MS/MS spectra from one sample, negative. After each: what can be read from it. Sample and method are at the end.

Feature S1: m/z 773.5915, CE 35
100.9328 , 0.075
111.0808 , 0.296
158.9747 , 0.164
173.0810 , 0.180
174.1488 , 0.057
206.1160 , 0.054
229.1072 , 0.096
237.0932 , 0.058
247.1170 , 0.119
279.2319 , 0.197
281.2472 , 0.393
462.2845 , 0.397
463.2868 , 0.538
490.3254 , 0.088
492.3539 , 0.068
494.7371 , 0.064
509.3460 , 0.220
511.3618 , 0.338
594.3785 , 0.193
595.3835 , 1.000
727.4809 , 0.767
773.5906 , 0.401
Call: Ion formula C47H81O8-; adduct and structure open. Some main peaks are unassigned, so the spectrum may be mixed. Retention 7.6 min.

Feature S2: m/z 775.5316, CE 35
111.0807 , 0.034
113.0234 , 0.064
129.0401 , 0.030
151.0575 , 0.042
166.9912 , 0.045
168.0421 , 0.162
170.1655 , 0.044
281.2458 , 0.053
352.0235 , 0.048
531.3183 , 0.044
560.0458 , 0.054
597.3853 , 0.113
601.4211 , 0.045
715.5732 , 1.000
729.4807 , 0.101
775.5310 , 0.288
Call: Tentative composition C43H76NaO10-. Another ion of the same compound would help confirm this. Some main peaks are unassigned, so the spectrum may be mixed. The spectrum may be mixed. Retention 7.6 min.

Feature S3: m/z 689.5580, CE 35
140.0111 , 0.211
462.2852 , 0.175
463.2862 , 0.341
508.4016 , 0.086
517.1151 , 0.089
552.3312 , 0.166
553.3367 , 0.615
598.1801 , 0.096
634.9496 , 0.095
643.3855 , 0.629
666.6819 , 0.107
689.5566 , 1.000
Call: Tentative composition C38H78N2O6P-. A better scan would help confirm this. Some main peaks are unassigned, so the spectrum may be mixed. Retention 7.6 min.

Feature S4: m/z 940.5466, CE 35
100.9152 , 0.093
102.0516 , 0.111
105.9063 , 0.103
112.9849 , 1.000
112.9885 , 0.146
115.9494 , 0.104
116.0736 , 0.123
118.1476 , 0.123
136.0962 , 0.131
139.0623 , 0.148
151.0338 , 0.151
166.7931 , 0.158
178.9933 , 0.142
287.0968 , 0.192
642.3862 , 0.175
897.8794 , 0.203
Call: Tentative composition C52H78NO14-. A better scan would help confirm this. Some main peaks are unassigned, so the spectrum may be mixed. Retention 7.5 min.

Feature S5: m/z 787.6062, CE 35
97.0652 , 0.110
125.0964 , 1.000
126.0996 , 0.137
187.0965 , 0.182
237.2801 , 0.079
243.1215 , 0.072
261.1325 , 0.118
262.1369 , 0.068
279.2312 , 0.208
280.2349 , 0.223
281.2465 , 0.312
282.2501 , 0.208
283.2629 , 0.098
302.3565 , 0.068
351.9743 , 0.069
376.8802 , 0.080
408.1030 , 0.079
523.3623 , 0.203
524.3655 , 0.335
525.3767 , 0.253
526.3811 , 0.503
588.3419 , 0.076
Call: Tentative composition C48H83O8-. Retention 7.7 min.
Fragment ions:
- 97.0652 C6H9O-
- 125.0964 C8H13O-
- 187.0965 C9H15O4-
- 243.1215 C12H19O5-
- 261.1325 C12H21O6-
- 279.2312 C18H31O2-
- 281.2465 C18H33O2-
- 283.2629 C18H35O2-
- 523.3623 C30H51O7-
- 525.3767 C30H53O7-

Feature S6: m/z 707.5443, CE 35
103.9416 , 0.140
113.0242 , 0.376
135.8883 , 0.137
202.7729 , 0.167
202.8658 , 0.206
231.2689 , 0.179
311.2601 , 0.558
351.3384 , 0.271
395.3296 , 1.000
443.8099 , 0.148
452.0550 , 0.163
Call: Tentative composition C42H75O8-. A better scan would help confirm this. Some main peaks are unassigned, so the spectrum may be mixed. Retention 7.7 min.

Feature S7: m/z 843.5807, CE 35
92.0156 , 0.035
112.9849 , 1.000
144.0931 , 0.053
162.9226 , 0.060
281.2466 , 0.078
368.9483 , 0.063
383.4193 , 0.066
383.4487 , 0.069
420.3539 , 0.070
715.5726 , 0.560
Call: Tentative composition C43H85N2NaO10P-. Another ion of the same compound would help confirm this. Retention 7.5 min.
Fragment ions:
- 112.9849 C2H2NaO4-

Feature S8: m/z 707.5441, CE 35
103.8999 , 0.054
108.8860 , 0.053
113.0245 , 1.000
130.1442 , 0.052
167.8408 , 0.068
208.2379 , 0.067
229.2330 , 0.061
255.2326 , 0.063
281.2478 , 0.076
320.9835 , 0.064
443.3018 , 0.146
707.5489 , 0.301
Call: Tentative composition C42H75O8-. Retention 7.5 min.
Fragment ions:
- 113.0245 C5H5O3-
- 255.2326 C16H31O2-
- 281.2478 C18H33O2-
- 443.3018 C24H43O7-
- 707.5489 precursor

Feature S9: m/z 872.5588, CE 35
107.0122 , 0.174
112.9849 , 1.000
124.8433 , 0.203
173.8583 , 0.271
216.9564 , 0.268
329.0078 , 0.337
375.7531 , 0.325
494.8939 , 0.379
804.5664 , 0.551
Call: Tentative composition C44H84NNaO12P-. Another ion of the same compound would help confirm this. Retention 7.6 min.

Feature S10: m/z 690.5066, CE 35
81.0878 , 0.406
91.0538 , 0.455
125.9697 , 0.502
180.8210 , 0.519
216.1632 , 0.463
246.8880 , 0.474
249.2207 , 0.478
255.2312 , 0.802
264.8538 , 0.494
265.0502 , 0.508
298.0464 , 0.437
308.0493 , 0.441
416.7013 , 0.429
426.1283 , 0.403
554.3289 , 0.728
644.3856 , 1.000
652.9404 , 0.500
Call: Ion formula C37H73NO8P-; adduct and structure open. A better scan would help confirm this. Some main peaks are unassigned, so the spectrum may be mixed. The spectrum may be mixed. Retention 7.6 min.

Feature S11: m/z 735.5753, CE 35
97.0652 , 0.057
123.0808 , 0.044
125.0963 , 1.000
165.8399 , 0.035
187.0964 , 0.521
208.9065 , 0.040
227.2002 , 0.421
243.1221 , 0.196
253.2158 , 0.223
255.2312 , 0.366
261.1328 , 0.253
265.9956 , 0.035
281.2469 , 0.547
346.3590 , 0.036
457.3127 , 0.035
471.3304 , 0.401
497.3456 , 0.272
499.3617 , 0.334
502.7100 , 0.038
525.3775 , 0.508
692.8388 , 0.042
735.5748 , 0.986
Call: C44H79O8-; most likely C44H80O8 as [M-H]-. No structure assigned. Class: Glycerolipids. Retention 7.5 min.
Fragment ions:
- 97.0652 C6H9O-
- 123.0808 C8H11O-
- 125.0963 C8H13O-
- 187.0964 C9H15O4-
- 227.2002 C14H27O2-
- 243.1221 C12H19O5-
- 253.2158 C16H29O2-
- 255.2312 C16H31O2-
- 261.1328 C12H21O6-
- 281.2469 C18H33O2-
- 471.3304 C26H47O7-
- 497.3456 C28H49O7-
- 499.3617 C28H51O7-
- 525.3775 C30H53O7-
- 735.5748 precursor

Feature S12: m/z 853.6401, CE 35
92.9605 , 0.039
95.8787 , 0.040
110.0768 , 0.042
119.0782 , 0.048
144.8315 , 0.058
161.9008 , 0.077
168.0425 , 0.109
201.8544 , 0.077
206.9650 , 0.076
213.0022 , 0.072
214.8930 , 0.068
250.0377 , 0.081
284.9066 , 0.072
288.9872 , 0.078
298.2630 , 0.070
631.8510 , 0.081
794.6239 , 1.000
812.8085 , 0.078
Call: Ion formula C48H90N2O8P-; adduct and structure open. A better scan would help confirm this. Retention 7.6 min.
Fragment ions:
- 168.0425 C4H11NO4P-

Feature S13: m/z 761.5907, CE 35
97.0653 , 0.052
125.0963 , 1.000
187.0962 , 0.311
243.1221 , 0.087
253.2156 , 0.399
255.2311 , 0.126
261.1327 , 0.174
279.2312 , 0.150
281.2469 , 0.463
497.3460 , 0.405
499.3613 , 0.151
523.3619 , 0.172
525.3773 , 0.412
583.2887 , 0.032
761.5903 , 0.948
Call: Tentative composition C46H81O8-. Retention 7.6 min.
Fragment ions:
- 97.0653 C6H9O-
- 125.0963 C8H13O-
- 187.0962 C9H15O4-
- 243.1221 C12H19O5-
- 253.2156 C16H29O2-
- 255.2311 C16H31O2-
- 261.1327 C12H21O6-
- 279.2312 C18H31O2-
- 281.2469 C18H33O2-
- 497.3460 C28H49O7-
- 499.3613 C28H51O7-
- 523.3619 C30H51O7-
- 525.3773 C30H53O7-
- 761.5903 precursor

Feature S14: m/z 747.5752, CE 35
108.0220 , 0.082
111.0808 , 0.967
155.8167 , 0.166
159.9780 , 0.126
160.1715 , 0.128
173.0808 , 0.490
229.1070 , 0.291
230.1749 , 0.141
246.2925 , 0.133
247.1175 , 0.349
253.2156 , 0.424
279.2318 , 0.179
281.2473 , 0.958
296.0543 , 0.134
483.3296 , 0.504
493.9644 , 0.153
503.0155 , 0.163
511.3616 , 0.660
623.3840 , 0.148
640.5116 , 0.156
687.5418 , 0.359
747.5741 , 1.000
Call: C45H79O8-; most likely C45H80O8 as [M-H]-. No structure assigned. Class: Glycerolipids. Retention 7.5 min.
Fragment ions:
- 111.0808 C7H11O-
- 173.0808 C8H13O4-
- 229.1070 C11H17O5-
- 247.1175 C11H19O6-
- 253.2156 C16H29O2-
- 279.2318 C18H31O2-
- 281.2473 C18H33O2-
- 483.3296 C27H47O7-
- 511.3616 C29H51O7-
- 747.5741 precursor

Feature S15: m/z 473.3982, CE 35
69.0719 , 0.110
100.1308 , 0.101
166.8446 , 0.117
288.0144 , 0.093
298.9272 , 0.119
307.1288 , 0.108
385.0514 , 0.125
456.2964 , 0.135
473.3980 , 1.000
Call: Tentative composition C31H53O3-. Another ion of the same compound would help confirm this. Retention 7.5 min.

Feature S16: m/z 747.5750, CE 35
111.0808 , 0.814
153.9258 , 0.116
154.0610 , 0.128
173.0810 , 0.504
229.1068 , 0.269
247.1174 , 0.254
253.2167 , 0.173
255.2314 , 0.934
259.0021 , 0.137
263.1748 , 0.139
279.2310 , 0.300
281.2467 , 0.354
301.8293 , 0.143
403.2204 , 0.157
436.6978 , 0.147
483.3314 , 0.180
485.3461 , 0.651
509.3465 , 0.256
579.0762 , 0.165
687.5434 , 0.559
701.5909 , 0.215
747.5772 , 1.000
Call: Tentative composition C45H79O8-. Retention 7.6 min.
Fragment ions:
- 111.0808 C7H11O-
- 173.0810 C8H13O4-
- 229.1068 C11H17O5-
- 247.1174 C11H19O6-
- 253.2167 C16H29O2-
- 255.2314 C16H31O2-
- 279.2310 C18H31O2-
- 281.2467 C18H33O2-
- 483.3314 C27H47O7-
- 485.3461 C27H49O7-
- 509.3465 C29H49O7-
- 747.5772 precursor

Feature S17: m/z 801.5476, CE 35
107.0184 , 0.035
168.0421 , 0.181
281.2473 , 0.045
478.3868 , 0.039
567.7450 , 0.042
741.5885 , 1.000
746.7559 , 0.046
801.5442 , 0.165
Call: Tentative composition C45H78NaO10-. Another ion of the same compound would help confirm this. Some main peaks are unassigned, so the spectrum may be mixed. The spectrum may be mixed. Retention 7.7 min.

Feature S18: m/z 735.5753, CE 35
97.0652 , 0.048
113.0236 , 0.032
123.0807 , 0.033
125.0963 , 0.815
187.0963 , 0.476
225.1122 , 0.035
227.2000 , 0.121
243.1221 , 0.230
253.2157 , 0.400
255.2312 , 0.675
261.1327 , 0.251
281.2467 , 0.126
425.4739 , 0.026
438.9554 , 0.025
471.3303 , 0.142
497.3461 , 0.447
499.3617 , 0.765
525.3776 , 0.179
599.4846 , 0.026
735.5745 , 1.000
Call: C44H79O8-; most likely C44H80O8 as [M-H]-. No structure assigned. Class: Glycerolipids. Retention 7.6 min.
Fragment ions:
- 97.0652 C6H9O-
- 123.0807 C8H11O-
- 125.0963 C8H13O-
- 187.0963 C9H15O4-
- 225.1122 C12H17O4-
- 227.2000 C14H27O2-
- 243.1221 C12H19O5-
- 253.2157 C16H29O2-
- 255.2312 C16H31O2-
- 261.1327 C12H21O6-
- 281.2467 C18H33O2-
- 471.3303 C26H47O7-
- 497.3461 C28H49O7-
- 499.3617 C28H51O7-
- 525.3776 C30H53O7-
- 735.5745 precursor

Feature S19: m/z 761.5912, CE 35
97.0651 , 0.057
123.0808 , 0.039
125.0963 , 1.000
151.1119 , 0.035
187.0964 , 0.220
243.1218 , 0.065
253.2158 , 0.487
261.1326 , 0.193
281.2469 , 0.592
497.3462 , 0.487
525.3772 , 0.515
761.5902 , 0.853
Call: Tentative composition C46H81O8-. Retention 7.5 min.
Fragment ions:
- 97.0651 C6H9O-
- 125.0963 C8H13O-
- 187.0964 C9H15O4-
- 243.1218 C12H19O5-
- 253.2158 C16H29O2-
- 261.1326 C12H21O6-
- 281.2469 C18H33O2-
- 497.3462 C28H49O7-
- 525.3772 C30H53O7-
- 761.5902 precursor

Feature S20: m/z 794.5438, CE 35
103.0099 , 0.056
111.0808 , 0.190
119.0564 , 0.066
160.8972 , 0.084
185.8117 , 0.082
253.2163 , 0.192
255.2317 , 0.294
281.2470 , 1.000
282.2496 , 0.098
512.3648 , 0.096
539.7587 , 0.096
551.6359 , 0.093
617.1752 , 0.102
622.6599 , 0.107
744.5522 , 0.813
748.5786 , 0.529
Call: Tentative composition C42H82ClNO8P-. Retention 7.5 min.
Fragment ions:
- 111.0808 C7H11O-
- 253.2163 C16H29O2-
- 255.2317 C16H31O2-
- 281.2470 C18H33O2-
- 512.3648 C26H56ClNO4P-

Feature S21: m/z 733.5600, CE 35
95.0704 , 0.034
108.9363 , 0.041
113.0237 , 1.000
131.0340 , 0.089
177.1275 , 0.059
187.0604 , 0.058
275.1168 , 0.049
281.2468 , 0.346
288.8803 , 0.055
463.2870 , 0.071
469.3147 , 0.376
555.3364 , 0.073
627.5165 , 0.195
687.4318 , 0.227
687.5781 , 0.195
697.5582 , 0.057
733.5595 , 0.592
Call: C44H77O8-; most likely C44H78O8 as [M-H]-. No structure assigned. Class: Glycerolipids. Retention 7.7 min.
Fragment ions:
- 113.0237 C5H5O3-
- 131.0340 C5H7O4-
- 177.1275 C12H17O-
- 187.0604 C8H11O5-
- 281.2468 C18H33O2-
- 469.3147 C26H45O7-
- 627.5165 C37H71O7-
- 733.5595 precursor

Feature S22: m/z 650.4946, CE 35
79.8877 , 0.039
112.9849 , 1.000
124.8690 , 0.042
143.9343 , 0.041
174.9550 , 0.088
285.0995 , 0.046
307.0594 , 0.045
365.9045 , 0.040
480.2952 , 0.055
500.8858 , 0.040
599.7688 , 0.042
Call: Tentatively the lipid Cer 34:1;O2 (C34H67NO3, [M+CF3COO]-). Another ion of the same compound would help confirm this. Retention 7.7 min.
Fragment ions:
- 112.9849 C2F3O2-
- 480.2952 C24H41F3NO5-

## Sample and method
MS platform: Obitrap ID-X Tribrid
Method: HILIC, negative ESI, metabolomics
Run type: pooled QC
This injection: material: Bone
Project: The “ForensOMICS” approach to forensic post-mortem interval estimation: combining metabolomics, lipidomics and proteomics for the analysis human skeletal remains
